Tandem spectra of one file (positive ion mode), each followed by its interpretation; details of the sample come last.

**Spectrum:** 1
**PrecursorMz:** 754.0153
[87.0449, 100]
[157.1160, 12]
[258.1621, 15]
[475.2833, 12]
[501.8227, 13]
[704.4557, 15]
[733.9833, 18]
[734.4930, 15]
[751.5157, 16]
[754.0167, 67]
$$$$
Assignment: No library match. Formula: undetermined. Low-mass fragments fit 87.0449 C4H7O2+. Retention time: 6.8 min.

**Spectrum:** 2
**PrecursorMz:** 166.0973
[84.0450, 3]
[124.0606, 5]
[124.0867, 77] = C6H10N3+ loss of C2H2O
[125.0753, 10]
[148.0854, 9]
[166.0974, 100] = C8H12N3O+ precursor
$$$$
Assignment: Likely formula C8H11N3O ([M+H]+, ion C8H12N3O+). This scan alone may not settle the call. Retention time: 6.9 min.

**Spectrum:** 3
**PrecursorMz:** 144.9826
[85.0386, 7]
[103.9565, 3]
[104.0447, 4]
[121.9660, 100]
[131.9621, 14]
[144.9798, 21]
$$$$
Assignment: Reads as inorganic or metal-containing ion. Retention time: 6.9 min.

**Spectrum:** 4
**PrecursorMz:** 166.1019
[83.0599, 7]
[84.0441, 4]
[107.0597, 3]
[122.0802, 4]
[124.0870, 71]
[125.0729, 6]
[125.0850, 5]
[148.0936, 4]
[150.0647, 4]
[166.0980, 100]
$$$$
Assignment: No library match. Formula: undetermined. Retention time: 7.0 min.

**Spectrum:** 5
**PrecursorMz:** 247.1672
[107.9605, 3]
[124.0871, 100] = C6H10N3+
[125.0896, 10]
[148.0871, 22] = C8H10N3+ loss of C4H9N3
[189.1052, 3]
[189.9728, 4]
[206.1422, 16]
[207.1011, 4]
[230.0955, 4]
[247.1670, 25] = C12H19N6+ precursor
$$$$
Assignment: Tentative composition C12H19N6+. This scan alone may not settle the call. Retention time: 7.0 min.

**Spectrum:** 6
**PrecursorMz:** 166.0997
[84.0434, 2]
[124.0870, 66] = C6H10N3+ loss of C2H2O
[125.0894, 11]
[148.0880, 4] = C8H10N3+ loss of H2O
[166.0981, 100] = C8H12N3O+ precursor
$$$$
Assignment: Likely formula C8H11N3O ([M+H]+, ion C8H12N3O+). Retention time: 7.1 min.
Chance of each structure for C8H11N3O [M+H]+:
- CC(=O)Nc1ccc(C)c(N)n1 (in silico): 0.08
- N-(2,4-diaminophenyl)acetamide, CC(=O)Nc1ccc(N)cc1N: 0.08
- CC(=O)Nc1nc(N)ccc1C (in silico): 0.04
- CC(=O)Nc1cc(C)cc(N)n1 (in silico): 0.04
- none of these: 0.76

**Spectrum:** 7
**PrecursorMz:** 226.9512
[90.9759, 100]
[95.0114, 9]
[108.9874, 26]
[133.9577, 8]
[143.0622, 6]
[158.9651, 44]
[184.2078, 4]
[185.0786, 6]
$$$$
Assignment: Reads as inorganic or metal-containing ion. Retention time: 7.1 min.

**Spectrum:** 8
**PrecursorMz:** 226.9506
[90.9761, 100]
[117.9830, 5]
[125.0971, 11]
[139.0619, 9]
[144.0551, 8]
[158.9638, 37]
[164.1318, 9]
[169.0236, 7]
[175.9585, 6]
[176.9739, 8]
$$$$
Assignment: Reads as inorganic or metal-containing ion. This scan alone may not settle the call. Retention time: 7.1 min.

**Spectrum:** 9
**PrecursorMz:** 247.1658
[123.0824, 4]
[124.0866, 100] = C6H10N3+
[125.0905, 11]
[148.0861, 10] = C8H10N3+ loss of C4H9N3
[162.9051, 5]
[165.1241, 5]
[189.1086, 5]
[190.0871, 4]
[206.1005, 4]
[247.1682, 42] = C12H19N6+ precursor
$$$$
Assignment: Tentative composition C12H19N6+. This scan alone may not settle the call. Retention time: 7.1 min.

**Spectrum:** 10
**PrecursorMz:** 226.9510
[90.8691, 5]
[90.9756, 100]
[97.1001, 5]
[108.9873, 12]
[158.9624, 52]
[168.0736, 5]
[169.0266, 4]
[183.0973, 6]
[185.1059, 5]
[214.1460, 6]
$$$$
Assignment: Reads as inorganic or metal-containing ion. This scan alone may not settle the call. Retention time: 7.1 min.

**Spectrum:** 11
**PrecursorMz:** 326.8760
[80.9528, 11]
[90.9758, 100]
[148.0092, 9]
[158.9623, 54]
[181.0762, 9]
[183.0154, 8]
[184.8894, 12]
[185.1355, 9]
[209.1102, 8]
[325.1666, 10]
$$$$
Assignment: Reads as inorganic or metal-containing ion. This scan alone may not settle the call. Retention time: 7.2 min.

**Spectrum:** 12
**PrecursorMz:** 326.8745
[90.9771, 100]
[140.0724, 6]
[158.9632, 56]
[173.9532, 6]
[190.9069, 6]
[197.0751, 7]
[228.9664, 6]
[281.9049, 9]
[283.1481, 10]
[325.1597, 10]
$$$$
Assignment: Reads as inorganic or metal-containing ion. Retention time: 7.4 min.

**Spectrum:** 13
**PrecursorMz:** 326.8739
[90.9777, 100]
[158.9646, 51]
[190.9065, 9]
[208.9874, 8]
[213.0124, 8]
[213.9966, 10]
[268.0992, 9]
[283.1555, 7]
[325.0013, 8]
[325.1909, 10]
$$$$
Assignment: Reads as inorganic or metal-containing ion. This scan alone may not settle the call. Retention time: 7.5 min.

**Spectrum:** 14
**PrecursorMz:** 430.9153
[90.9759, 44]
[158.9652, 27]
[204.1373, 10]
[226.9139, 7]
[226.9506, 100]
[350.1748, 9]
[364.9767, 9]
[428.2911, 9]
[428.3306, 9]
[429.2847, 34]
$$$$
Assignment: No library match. Formula: undetermined. Retention time: 7.5 min.

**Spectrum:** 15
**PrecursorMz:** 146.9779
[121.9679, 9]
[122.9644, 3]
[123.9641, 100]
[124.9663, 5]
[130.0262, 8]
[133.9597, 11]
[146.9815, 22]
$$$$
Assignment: Reads as inorganic or metal-containing ion. Retention time: 7.5 min.

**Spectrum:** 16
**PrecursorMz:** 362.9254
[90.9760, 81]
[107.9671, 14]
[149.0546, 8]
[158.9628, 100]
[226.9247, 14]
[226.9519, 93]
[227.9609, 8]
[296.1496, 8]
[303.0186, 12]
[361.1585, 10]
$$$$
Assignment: Reads as inorganic or metal-containing ion. Retention time: 7.5 min.

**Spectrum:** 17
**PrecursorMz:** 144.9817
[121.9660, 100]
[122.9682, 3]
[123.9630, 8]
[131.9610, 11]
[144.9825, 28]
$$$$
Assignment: Reads as inorganic or metal-containing ion. Retention time: 7.6 min.

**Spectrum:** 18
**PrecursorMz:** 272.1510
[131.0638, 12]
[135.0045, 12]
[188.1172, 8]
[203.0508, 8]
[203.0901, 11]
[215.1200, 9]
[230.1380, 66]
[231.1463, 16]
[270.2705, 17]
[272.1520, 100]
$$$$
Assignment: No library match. Tentative formulas, best first: C13H22NO5+, score 0.09. Retention time: 7.7 min.

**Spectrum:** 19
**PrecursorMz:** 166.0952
[84.0430, 7]
[124.0863, 65] = C6H10N3+ loss of C2H2O
[125.0892, 5]
[126.0781, 3]
[137.0719, 2]
[148.0869, 9] = C8H10N3+ loss of H2O
[166.0990, 100] = C8H12N3O+ precursor
$$$$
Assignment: Likely formula C8H11N3O ([M+H]+, ion C8H12N3O+). Retention time: 7.7 min.
Chance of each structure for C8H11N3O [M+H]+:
- CC(=O)Nc1ccc(C)c(N)n1 (in silico): 0.08
- CC(=O)Nc1cc(C)cc(N)n1 (in silico): 0.04
- CC(=O)Nc1nc(N)ccc1C (in silico): 0.03
- none of these: 0.85

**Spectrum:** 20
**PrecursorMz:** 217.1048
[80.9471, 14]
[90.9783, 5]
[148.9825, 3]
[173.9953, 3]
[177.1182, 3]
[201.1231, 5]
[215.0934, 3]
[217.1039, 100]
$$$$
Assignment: Reads as inorganic or metal-containing ion. This scan alone may not settle the call. Retention time: 7.8 min.

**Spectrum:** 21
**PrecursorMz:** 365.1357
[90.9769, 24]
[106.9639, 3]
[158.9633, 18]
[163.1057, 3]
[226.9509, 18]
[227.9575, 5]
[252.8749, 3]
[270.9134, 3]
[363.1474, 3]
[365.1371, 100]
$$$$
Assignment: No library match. Formula: undetermined. Retention time: 7.9 min.

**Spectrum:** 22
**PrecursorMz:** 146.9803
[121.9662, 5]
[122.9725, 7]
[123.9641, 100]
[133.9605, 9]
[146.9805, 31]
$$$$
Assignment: Reads as inorganic or metal-containing ion. Retention time: 7.9 min.

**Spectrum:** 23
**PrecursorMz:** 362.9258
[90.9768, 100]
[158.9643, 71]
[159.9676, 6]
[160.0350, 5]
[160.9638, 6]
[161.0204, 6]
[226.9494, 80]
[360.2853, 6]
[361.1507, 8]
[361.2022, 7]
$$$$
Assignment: Reads as inorganic or metal-containing ion. Retention time: 7.9 min.

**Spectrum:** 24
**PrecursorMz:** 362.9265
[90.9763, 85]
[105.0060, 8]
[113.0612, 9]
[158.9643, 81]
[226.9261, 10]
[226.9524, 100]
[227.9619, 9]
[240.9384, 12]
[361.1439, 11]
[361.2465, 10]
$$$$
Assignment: Reads as inorganic or metal-containing ion. Retention time: 8.0 min.

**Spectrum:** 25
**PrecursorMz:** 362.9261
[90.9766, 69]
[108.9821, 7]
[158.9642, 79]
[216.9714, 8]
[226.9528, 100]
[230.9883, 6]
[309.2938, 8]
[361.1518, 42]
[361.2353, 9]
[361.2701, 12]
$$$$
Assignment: Reads as inorganic or metal-containing ion. Retention time: 8.0 min.

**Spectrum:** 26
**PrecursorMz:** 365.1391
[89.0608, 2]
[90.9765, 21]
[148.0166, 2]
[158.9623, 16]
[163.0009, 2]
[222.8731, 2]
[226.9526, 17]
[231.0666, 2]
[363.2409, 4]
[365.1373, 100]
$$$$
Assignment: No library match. Formula: undetermined. Low-mass fragments fit 89.0608 C4H9O2+. Retention time: 8.1 min.

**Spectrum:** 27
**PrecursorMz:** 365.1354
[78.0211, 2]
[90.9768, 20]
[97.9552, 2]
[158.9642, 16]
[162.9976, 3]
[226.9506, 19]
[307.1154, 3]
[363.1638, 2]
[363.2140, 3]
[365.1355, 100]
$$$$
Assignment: Tentative composition C20H22NaO5+. Another ion of the same compound would help confirm this. Retention time: 8.1 min.

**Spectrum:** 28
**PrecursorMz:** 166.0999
[83.0615, 3]
[84.0426, 3]
[124.0865, 69] = C6H10N3+ loss of C2H2O
[125.0705, 6] = C6H9N2O+ loss of C2H3N
[126.0741, 3]
[148.0864, 8] = C8H10N3+ loss of H2O
[149.0874, 4]
[166.0981, 100] = C8H12N3O+ precursor
$$$$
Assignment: Likely formula C8H11N3O ([M+H]+, ion C8H12N3O+). Retention time: 8.1 min.
Chance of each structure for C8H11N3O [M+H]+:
- CC(=O)Nc1ccc(C)c(N)n1 (in silico): 0.08
- N-(2,4-diaminophenyl)acetamide, CC(=O)Nc1ccc(N)cc1N: 0.08
- CC(=O)Nc1nc(N)ccc1C (in silico): 0.04
- CC(=O)Nc1cc(C)cc(N)n1 (in silico): 0.04
- none of these: 0.76

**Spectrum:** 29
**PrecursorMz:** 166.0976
[84.0437, 6] = C4H6NO+ loss of C4H6N2
[124.0866, 87] = C6H10N3+ loss of C2H2O
[125.0679, 5]
[125.0847, 4]
[148.0864, 6] = C8H10N3+ loss of H2O
[149.0901, 3]
[166.0975, 100] = C8H12N3O+ precursor
$$$$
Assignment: Likely formula C8H11N3O ([M+H]+, ion C8H12N3O+). This scan alone may not settle the call. Retention time: 8.1 min.
Chance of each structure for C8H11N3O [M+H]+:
- CC(=O)Nc1cnc(C)nc1C (in silico): 0.05
- N-(2,5-dimethylpyrimidin-4-yl)acetamide, CC(=O)Nc1nc(C)ncc1C (in silico): 0.05
- N-(4,6-dimethylpyrimidin-2-yl)acetamide, CC(=O)Nc1nc(C)cc(C)n1: 0.04
- 1-(4,6-dimethyl-1,3,5-triazin-2-yl)propan-2-one, CC(=O)Cc1nc(C)nc(C)n1: 0.04
- none of these: 0.82

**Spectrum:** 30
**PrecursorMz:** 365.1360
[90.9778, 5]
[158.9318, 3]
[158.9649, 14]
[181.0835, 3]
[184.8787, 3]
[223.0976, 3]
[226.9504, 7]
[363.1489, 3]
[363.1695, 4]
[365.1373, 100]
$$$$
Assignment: Tentative composition C20H22NaO5+. Another ion of the same compound would help confirm this. Retention time: 8.2 min.

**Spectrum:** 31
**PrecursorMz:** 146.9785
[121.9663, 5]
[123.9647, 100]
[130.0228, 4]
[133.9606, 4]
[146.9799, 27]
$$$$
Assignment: Reads as inorganic or metal-containing ion. Retention time: 8.2 min.

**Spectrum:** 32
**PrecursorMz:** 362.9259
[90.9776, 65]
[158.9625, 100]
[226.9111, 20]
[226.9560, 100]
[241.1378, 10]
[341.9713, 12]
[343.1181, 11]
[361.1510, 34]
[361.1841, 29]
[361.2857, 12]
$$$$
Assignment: Reads as inorganic or metal-containing ion. Retention time: 8.3 min.

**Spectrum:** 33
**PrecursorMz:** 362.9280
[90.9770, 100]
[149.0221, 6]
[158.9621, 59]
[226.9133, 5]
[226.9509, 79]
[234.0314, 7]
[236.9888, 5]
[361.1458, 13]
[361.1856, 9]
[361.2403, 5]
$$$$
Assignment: Reads as inorganic or metal-containing ion. Retention time: 8.3 min.

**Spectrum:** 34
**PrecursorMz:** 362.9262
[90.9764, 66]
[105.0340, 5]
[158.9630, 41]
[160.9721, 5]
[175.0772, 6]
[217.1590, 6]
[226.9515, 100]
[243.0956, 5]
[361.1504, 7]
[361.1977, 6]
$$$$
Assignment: Reads as inorganic or metal-containing ion. Retention time: 8.4 min.

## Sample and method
Mass spectrometer: impact
Study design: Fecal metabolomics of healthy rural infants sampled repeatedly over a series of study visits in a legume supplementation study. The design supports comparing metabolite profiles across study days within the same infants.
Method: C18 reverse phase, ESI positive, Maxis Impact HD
Run type: blank
Title: Malawi Legume Study
MassIVE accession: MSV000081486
